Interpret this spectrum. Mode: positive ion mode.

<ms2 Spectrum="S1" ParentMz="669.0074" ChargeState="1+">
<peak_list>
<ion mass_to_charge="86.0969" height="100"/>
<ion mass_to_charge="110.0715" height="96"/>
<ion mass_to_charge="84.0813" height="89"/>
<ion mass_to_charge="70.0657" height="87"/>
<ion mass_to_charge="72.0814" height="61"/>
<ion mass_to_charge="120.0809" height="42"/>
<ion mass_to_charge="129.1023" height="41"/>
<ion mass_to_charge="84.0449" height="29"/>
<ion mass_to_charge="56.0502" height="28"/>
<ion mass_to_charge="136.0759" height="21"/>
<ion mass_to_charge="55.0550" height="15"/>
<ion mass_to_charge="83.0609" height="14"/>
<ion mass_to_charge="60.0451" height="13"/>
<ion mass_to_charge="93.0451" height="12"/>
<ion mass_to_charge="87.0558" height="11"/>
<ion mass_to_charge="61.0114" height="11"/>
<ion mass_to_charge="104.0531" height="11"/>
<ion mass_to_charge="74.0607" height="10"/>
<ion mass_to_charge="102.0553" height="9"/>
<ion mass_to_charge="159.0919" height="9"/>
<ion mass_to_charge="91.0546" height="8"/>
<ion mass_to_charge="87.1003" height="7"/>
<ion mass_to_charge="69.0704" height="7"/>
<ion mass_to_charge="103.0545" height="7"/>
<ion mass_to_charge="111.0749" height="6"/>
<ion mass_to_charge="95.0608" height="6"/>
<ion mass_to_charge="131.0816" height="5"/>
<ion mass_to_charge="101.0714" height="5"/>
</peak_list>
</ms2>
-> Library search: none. No confident formula. Low-mass fragments fit 159.0919 C10H11N2+, 136.0759 C8H10NO+, 131.0816 C5H11N2O2+, 120.0809 C8H10N+, 110.0715 C5H8N3+, 103.0545 C8H7+, 102.0553 C4H8NO2+, 101.0714 C4H9N2O+, 95.0608 C5H7N2+, 93.0451 C5H5N2+, 91.0546 C7H7+, 87.0558 C3H7N2O+, 86.0969 C5H12N+, 84.0813 C5H10N+, 84.0449 C4H6NO+, 83.0609 C4H7N2+, 74.0607 C3H8NO+, 72.0814 C4H10N+, 70.0657 C4H8N+, 69.0704 C5H9+, 60.0451 C2H6NO+, 56.0502 C3H6N+, 55.0550 C4H7+. Often a marker: 136.0759 (tyrosine immonium), 120.0809 (phenylalanine immonium), 110.0715 (histidine immonium); isomers are possible. Elutes at 5.8 min.

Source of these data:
Organism: Golden Syrian hamster
Acquired on: Q Exactive Plus
Run details: treatment: antibiotics; health: uninfected; material: spleen; method: C8 column, positive mode, Q Exactive Plus
Data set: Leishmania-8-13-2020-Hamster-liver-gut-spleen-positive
